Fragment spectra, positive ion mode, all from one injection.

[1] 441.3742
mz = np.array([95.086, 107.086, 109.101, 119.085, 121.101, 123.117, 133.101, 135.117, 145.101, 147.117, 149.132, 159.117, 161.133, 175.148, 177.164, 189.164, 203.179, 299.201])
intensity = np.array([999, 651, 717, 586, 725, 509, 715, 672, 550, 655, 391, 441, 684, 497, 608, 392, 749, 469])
label = ["C7H11+", "C8H11+", "C8H13+", "C9H11+", "C9H13+", "C9H15+", "C10H13+", "C10H15+", "C11H13+", "C11H15+", "C11H17+", "C12H15+", "C12H17+", "C13H19+", "C13H21+", "C14H21+", "C15H23+", "C20H27O2+"]
Best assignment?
The ion is C30H49O2+. Likely class: Prenol lipids. A better scan would help confirm this. (p = 0.97). tR 4.7 min.

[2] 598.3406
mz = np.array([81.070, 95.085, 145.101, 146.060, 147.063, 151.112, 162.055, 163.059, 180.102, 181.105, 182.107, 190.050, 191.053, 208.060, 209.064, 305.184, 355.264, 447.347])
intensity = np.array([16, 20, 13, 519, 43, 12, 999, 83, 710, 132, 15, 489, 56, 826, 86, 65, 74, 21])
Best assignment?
Ranked ion formulas (unconfirmed): C31H52NO8S+ 0.10. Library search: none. tR 4.5 min.

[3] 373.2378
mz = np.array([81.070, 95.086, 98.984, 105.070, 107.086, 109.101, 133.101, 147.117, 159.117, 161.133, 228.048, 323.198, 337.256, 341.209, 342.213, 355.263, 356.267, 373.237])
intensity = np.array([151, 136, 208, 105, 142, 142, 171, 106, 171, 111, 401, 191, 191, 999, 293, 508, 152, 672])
label = ["C6H9+", "C7H11+", "", "C8H9+", "C8H11+", "C8H13+", "C10H13+", "C11H15+", "C12H15+", "C12H17+", "", "C22H27O2+", "", "C22H29O3+", "", "", "", "C23H33O4+ precursor"]
Which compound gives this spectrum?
Tentative composition C23H33O4+. (p = 0.78). tR 4.6 min.
Ranked candidates for C23H32O4 [M+H]+: CC(=O)OC1CCC2(C)C(CCC3C4CC=C(C(C)=O)C4(C)CC(=O)C32)C1, p=8%; COC(=O)C(C)C1CCC2C3CCC4CC(=O)CCC4(C)C3=CC(=O)C12C, p=7%; something else, p=85%

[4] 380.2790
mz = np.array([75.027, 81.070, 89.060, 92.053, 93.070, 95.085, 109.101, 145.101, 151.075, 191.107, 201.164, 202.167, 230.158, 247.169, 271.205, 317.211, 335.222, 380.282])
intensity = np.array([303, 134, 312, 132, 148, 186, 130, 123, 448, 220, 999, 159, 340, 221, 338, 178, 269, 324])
label = ["", "C6H9+", "", "", "C7H9+", "C7H11+", "C8H13+", "C11H13+", "C9H11O2+", "C12H15O2+", "C15H21+", "", "", "C16H23O2+", "C19H27O+", "C20H29O3+", "C20H31O4+", "C22H38NO4+ precursor"]
Identity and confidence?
C22H38NO4+; most likely C22H34O4 as [M+NH4]+. No structure assigned. (p = 0.76). tR 4.7 min.

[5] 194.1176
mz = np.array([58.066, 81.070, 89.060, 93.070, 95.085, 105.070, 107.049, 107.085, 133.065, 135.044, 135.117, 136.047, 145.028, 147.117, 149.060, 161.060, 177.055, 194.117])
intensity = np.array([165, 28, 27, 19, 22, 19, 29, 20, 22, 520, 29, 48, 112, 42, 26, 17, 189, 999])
label = ["C3H8N+", "C6H9+", "", "", "C7H11+", "", "C7H7O+", "", "C9H9O+", "C8H7O2+", "C10H15+", "", "", "", "C9H9O2+", "", "", "C11H16NO2+ precursor"]
What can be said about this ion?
Tentative composition C11H16NO2+. (p = 0.79). tR 4.5 min.
Ranked candidates for C11H16NO2 [M]+: (4-carboxyphenyl)methyl-trimethylazanium, C[N+](C)(C)Cc1ccc(C(=O)O)cc1, p=16%; something else, p=84%

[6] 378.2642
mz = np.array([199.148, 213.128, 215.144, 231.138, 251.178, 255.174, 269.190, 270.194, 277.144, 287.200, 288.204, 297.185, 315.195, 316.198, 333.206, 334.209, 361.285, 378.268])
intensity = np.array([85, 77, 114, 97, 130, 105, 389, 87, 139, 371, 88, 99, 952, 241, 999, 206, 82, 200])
label = ["C15H19+", "", "C15H19O+", "C15H19O2+", "C19H23+", "", "C19H25O+", "", "C16H21O4+", "C19H27O2+", "", "C20H25O2+", "C20H27O3+", "", "C20H29O4+", "", "", ""]
Identity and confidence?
C22H36NO4+; most likely C22H32O4 as [M+NH4]+. No structure assigned. (p = 0.89). tR 4.5 min.

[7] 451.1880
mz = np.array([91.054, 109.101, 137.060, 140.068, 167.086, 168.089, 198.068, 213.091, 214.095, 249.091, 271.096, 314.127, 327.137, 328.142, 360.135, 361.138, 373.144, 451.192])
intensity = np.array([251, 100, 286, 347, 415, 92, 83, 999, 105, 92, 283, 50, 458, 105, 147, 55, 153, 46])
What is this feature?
Losses from the precursor: C6H6 to 373.144. Low-mass fragments fit 109.101 C8H13+, 91.054 C7H7+. No formula scored well. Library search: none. tR 4.5 min.

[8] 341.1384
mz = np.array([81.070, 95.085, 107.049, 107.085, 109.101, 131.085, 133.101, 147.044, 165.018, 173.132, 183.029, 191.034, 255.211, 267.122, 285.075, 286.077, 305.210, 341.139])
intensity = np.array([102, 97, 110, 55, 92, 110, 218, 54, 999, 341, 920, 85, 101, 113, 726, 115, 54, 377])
label = ["C6H9+", "C7H11+", "C7H7O+", "C8H11+", "C8H13+", "C10H11+", "C10H13+", "C9H7O2+", "C8H5O4+", "C13H17+", "C8H7O5+", "C10H7O4+", "", "", "C16H13O5+", "", "", "C20H21O5+ precursor"]
Identity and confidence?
Likely 6-Prenylnaringenin, CC(C)=CCc1c(O)cc2c(c1O)C(=O)CC(c1ccc(O)cc1)O2 or a close isomer (C20H20O5, [M+H]+). Likely class: Flavonoids. (p = 0.85). tR 4.6 min.
Ranked candidates for C20H20O5 [M+H]+: 8-Prenylnaringenin, CC(C)=CCc1c(O)cc(O)c2c1OC(c1ccc(O)cc1)CC2=O, p=30%; 6-Prenylnaringenin, CC(C)=CCc1c(O)cc2c(c1O)C(=O)CC(c1ccc(O)cc1)O2, p=21%; something else, p=49%

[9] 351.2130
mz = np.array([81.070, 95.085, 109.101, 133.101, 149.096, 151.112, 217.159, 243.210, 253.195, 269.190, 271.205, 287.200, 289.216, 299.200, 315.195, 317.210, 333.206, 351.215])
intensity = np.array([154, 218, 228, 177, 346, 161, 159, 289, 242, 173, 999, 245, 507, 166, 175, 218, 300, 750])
label = ["C6H9+", "C7H11+", "C8H13+", "C10H13+", "C10H13O+", "C10H15O+", "C15H21O+", "", "", "", "C17H28NaO+", "C17H28NaO2+", "C17H30NaO2+", "", "", "", "C18H30NaO4+", "C18H32NaO5+ precursor"]
Best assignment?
C18H32NaO5+; most likely C18H32O5 as [M+Na]+. No structure assigned. A better scan would help confirm this. (p = 0.87). tR 4.6 min.

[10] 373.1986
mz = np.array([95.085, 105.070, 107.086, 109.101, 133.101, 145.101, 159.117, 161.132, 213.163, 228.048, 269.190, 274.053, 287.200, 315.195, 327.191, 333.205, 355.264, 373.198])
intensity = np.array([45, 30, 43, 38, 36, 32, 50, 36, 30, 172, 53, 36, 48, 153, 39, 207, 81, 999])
label = ["C7H11+", "C8H9+", "C8H11+", "C8H13+", "C10H13+", "C11H13+", "C12H15+", "C12H17+", "C16H21+", "", "", "", "", "", "C19H28NaO3+", "", "", "C20H30NaO5+ precursor"]
Annotation?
C20H30NaO5+; most likely C20H30O5 as [M+Na]+. No structure assigned. (p = 0.73). tR 4.5 min.

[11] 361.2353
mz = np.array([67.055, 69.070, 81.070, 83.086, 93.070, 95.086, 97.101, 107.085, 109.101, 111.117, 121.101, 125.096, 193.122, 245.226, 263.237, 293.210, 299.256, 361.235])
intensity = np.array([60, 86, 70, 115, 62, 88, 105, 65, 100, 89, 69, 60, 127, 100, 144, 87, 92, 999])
label = ["C5H7+", "C5H9+", "C6H9+", "C6H11+", "C7H9+", "C7H11+", "C7H13+", "C8H11+", "C8H13+", "C8H15+", "C9H13+", "C8H13O+", "C12H17O2+", "C18H29+", "C18H31O+", "C18H29O3+", "", "C22H33O4+ precursor"]
Which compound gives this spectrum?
Tentative composition C22H33O4+. A better scan would help confirm this. (p = 0.73). tR 4.7 min.

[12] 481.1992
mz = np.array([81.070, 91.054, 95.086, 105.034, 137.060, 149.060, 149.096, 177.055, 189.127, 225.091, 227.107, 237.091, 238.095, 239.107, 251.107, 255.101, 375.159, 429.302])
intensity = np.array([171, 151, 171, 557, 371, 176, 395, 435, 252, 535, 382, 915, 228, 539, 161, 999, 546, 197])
label = ["C6H9+", "C7H7+", "C7H11+", "C7H5O+", "C8H9O2+", "C9H9O2+", "C10H13O+", "C10H9O3+", "C13H17O+", "C15H13O2+", "C15H15O2+", "C16H13O2+", "", "C16H15O2+", "C17H15O2+", "C16H15O3+", "C24H23O4+", ""]
What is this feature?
C31H29O5+; most likely C31H28O5 as [M+H]+. No structure assigned. (p = 0.72). tR 4.5 min.

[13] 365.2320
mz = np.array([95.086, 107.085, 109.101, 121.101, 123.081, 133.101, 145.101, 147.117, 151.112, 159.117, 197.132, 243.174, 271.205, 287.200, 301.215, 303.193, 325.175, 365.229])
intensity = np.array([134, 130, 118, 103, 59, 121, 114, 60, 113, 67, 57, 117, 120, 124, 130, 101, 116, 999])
label = ["C7H11+", "C8H11+", "C8H13+", "C9H13+", "C8H11O+", "C10H13+", "C11H13+", "C11H15+", "C10H15O+", "C12H15+", "C15H17+", "C17H23O+", "C19H27O+", "C19H27O2+", "C20H29O2+", "", "", "C21H33O5+ precursor"]
What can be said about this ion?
C21H33O5+; most likely C21H32O5 as [M+H]+. No structure assigned. (p = 0.82). tR 4.6 min.

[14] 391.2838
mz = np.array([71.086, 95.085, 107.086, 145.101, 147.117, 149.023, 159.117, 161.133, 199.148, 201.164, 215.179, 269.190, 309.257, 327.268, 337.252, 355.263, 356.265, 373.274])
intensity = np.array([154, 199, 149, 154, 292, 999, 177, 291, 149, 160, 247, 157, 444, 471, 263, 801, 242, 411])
label = ["C5H11+", "C7H11+", "C8H11+", "C11H13+", "C11H15+", "C8H5O3+", "C12H15+", "C12H17+", "C15H19+", "C15H21+", "C16H23+", "", "C23H33+", "C23H35O+", "C24H33O+", "C24H35O2+", "", "C24H37O3+"]
What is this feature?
Likely 12-Ketolithocholic acid, CC(CCC(=O)O)C1CCC2C3CCC4CC(O)CCC4(C)C3CC(=O)C12C or a close isomer (C24H38O4, [M+H]+). Likely class: Steroids and steroid derivatives. (p = 0.74). tR 4.5 min.
Ranked candidates for C24H38O4 [M+H]+: 12-Ketolithocholic acid, CC(CCC(=O)O)C1CCC2C3CCC4CC(O)CCC4(C)C3CC(=O)C12C, p=28%; 3beta-Hydroxy-11-oxo-5beta-cholan-24-oic Acid, CC(CCC(=O)O)C1CCC2C3CCC4CC(O)CCC4(C)C3C(=O)CC12C, p=12%; 3alpha,7beta-Dihydroxy-5beta-chol-22-en-24-oic Acid, CC(C=CC(=O)O)C1CCC2C3C(O)CC4CC(O)CCC4(C)C3CCC12C, p=6%; 7beta-Hydroxy-12-oxo-5beta-cholan-24-oic Acid, CC(CCC(=O)O)C1CCC2C3C(O)CC4CCCCC4(C)C3CC(=O)C12C, p=5%; something else, p=49%

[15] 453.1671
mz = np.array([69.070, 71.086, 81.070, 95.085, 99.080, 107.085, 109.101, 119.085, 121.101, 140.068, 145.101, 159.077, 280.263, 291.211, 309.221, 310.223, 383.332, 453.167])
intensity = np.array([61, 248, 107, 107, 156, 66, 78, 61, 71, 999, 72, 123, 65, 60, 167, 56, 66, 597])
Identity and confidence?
Low-mass fragments fit 145.101 C11H13+, 121.101 C9H13+, 119.085 C9H11+, 109.101 C8H13+, 107.085 C8H11+, 95.085 C7H11+, 81.070 C6H9+, 71.086 C5H11+, 69.070 C5H9+. No formula scored well. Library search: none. tR 4.8 min.

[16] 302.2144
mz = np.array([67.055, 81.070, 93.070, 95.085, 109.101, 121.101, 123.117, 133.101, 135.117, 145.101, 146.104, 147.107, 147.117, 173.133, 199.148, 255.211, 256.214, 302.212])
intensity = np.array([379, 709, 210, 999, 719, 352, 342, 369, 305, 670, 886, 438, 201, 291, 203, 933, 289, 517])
label = ["C5H7+", "C6H9+", "C7H9+", "C7H11+", "C8H13+", "C9H13+", "C9H15+", "C10H13+", "C10H15+", "C11H13+", "", "", "C11H15+", "C13H17+", "", "", "", "C16H32NO2S+ precursor"]
Identity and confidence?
Tentative composition C16H32NO2S+. A better scan would help confirm this. (p = 0.78). tR 4.6 min.

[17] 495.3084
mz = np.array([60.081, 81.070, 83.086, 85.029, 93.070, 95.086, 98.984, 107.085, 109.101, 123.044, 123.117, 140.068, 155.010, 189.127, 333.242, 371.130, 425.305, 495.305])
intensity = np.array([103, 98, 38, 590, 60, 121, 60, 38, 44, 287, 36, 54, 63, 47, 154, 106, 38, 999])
label = ["", "C6H9+", "C6H11+", "C4H5O2+", "C7H9+", "C7H11+", "", "C8H11+", "C8H13+", "C7H7O2+", "C9H15+", "", "", "C13H17O+", "", "", "", "C29H44NaO5+ precursor"]
What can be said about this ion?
Tentative composition C29H44NaO5+. Another ion of the same compound would help confirm this. (p = 0.88). tR 4.6 min.

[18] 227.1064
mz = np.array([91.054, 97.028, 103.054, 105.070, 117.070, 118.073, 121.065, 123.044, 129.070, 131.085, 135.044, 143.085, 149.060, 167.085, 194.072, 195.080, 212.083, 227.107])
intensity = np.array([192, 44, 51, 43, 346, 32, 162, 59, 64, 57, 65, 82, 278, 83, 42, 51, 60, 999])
label = ["C7H7+", "C5H5O2+", "C8H7+", "C8H9+", "C9H9+", "", "C8H9O+", "C7H7O2+", "C10H9+", "C10H11+", "C8H7O2+", "C11H11+", "C9H9O2+", "C13H11+", "C14H10O+•", "C14H11O+", "C14H12O2+•", "C15H15O2+ precursor"]
Best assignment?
[M+H]+ of C15H14O2; best candidate, uncertain: Pinosylvin methyl ether, COc1cc(O)cc(C=Cc2ccccc2)c1. Likely class: Stilbenes. (p = 0.65). tR 4.8 min.
Ranked candidates for C15H14O2 [M+H]+: Pinosylvin methyl ether, COc1cc(O)cc(C=Cc2ccccc2)c1, p=65%; C=C1C(OC)=CC(=O)C1C=Cc1ccccc1, p=4%; 5-methoxy-2-[(E)-2-phenylethenyl]phenol, COc1ccc(C=Cc2ccccc2)c(O)c1, p=3%; something else, p=28%

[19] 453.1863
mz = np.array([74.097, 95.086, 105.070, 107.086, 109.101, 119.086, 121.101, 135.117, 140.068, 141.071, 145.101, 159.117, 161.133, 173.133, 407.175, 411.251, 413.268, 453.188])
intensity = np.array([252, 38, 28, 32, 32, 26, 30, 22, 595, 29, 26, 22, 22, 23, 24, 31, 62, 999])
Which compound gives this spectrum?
Tentative composition C24H30NaO7+. Another ion of the same compound would help confirm this. tR 4.8 min.

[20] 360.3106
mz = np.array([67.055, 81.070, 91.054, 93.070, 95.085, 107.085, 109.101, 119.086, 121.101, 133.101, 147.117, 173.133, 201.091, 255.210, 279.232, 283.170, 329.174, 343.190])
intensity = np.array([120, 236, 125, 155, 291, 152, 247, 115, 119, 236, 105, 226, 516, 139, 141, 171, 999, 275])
label = ["C5H7+", "C6H9+", "C7H7+", "C7H9+", "C7H11+", "C8H11+", "C8H13+", "C9H11+", "C9H13+", "C10H13+", "C11H15+", "C13H17+", "", "", "C18H31O2+", "", "", ""]
What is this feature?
C20H42NO4+; most likely C20H38O4 as [M+NH4]+. No structure assigned. A better scan would help confirm this. (p = 0.75). tR 4.6 min.

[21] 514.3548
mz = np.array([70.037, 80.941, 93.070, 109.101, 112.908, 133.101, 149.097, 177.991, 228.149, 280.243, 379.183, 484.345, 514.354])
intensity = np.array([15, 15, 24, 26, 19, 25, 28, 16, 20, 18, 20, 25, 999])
label = ["", "", "C7H9+", "C8H13+", "", "C10H13+", "C10H13O+", "", "C16H20O+•", "", "", "C30H46NO4+", "C31H48NO5+ precursor"]
What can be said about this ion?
Tentative composition C31H48NO5+. A better scan would help confirm this. (p = 0.74). tR 4.5 min.

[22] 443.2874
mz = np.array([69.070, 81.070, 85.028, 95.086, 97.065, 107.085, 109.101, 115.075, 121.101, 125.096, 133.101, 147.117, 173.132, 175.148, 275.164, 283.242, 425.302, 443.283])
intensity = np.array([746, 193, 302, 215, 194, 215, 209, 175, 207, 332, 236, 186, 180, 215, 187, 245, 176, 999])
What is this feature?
Low-mass fragments fit 173.132 C13H17+, 147.117 C11H15+, 133.101 C10H13+, 121.101 C9H13+, 109.101 C8H13+, 107.085 C8H11+, 95.086 C7H11+, 85.028 C4H5O2+, 81.070 C6H9+, 69.070 C5H9+. No formula scored well. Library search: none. tR 4.6 min.

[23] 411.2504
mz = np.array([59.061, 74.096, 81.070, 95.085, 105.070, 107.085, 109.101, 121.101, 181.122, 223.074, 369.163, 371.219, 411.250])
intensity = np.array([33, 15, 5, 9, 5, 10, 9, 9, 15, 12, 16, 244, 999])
label = ["", "", "", "", "", "C8H11+", "", "", "C11H17O2+", "", "", "", "C24H36NaO4+ precursor"]
What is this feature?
Tentative composition C24H36NaO4+. (p = 0.75). tR 4.8 min.
Ranked candidates for C24H36O4 [M+Na]+: 9(11),(5beta)-Cholenic acid-3alpha-ol-12-one, CC(CCC(=O)O)C1CCC2C3CCC4CC(O)CCC4(C)C3=CC(=O)C12C, p=9%; CCC1OC2(C(C)=O)CCC3(O1)C1CCC4CC(=O)CCC4(C)C1CCC23C (in silico), p=3%; something else, p=88%

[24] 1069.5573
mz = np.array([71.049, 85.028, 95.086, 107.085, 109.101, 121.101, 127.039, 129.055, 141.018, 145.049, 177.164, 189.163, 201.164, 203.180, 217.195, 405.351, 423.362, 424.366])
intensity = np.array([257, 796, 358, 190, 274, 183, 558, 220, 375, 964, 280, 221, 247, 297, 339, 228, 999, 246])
label = ["C4H7O+", "C4H5O2+", "C7H11+", "C8H11+", "C8H13+", "C9H13+", "C6H7O3+", "C6H9O3+", "C6H5O4+", "C6H9O4+", "C13H21+", "C14H21+", "C15H21+", "C15H23+", "C16H25+", "C30H45+", "C30H47O+", ""]
Which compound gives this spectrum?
Likely Soyasaponin bg, CC1=C(O)C(=O)CC(OC2CC(C)(C)CC3C4=CCC5C6(C)CCC(OC7OC(C(=O)O)C(O)C(O)C7OC7OC(CO)C(O)C(O)C7OC7OC(C)C(O)C(O)C7O)C(C)(CO)C6CCC5(C)C4(C)CCC23C)O1 or a close isomer (C54H84O21, [M+H]+). (p = 0.89). tR 4.6 min.
Ranked candidates: Soyasaponin bg, CC1=C(O)C(=O)CC(OC2CC(C)(C)CC3C4=CCC5C6(C)CCC(OC7OC(C(=O)O)C(O)C(O)C7OC7OC(CO)C(O)C(O)C7OC7OC(C)C(O)C(O)C7O)C(C)(CO)C6CCC5(C)C4(C)CCC23C)O1 as [M+H]+, p=21%; Primulic acid, CC1OC(OC2C(OC3CCC4(C)C(CCC5(C)C4CC=C4C6CC(C)(C)CCC6(CO)C(O)CC45C)C3(C)C)OC(C(=O)O)C(OC3OC(COC4OC(CO)C(O)C(O)C4O)C(O)C(O)C3O)C2O)C(O)C(O)C1O as [M+H-2H2O]+, p=3%; something else, p=76%

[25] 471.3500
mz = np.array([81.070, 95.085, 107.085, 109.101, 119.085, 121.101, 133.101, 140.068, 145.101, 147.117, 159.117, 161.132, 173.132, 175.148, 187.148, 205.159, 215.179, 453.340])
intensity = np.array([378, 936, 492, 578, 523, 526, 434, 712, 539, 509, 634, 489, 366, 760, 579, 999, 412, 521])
label = ["C6H9+", "C7H11+", "C8H11+", "C8H13+", "C9H11+", "C9H13+", "C10H13+", "", "C11H13+", "C11H15+", "C12H15+", "C12H17+", "C13H17+", "C13H19+", "C14H19+", "C14H21O+", "C16H23+", ""]
Best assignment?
C30H47O4+; most likely C30H46O4 as [M+H]+. No structure assigned. A better scan would help confirm this. (p = 0.76). tR 4.8 min.
Ranked candidates for C30H46O4 [M+H]+: C=C(C)C1CCC2(C(=O)O)CCC3(C)C(CCC4C5(C)CCC(=O)C(C)(C)C5C(O)CC43C)C12, p=7%; Gypsogenin, CC1(C)CCC2(C(=O)O)CCC3(C)C(=CCC4C5(C)CCC(O)C(C)(C=O)C5CCC43C)C2C1, p=5%; something else, p=88%

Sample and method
Species: Mus musculus
Acquired on: Q Exactive
Study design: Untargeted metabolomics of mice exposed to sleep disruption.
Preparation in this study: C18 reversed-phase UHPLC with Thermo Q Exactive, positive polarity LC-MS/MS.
Treatment: sleep disruption (group not specified)
Method: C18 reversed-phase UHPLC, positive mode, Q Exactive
Strain: C57BL/6N
Project: ONR MouseStudy
Keywords: Sleep disruption
Accession: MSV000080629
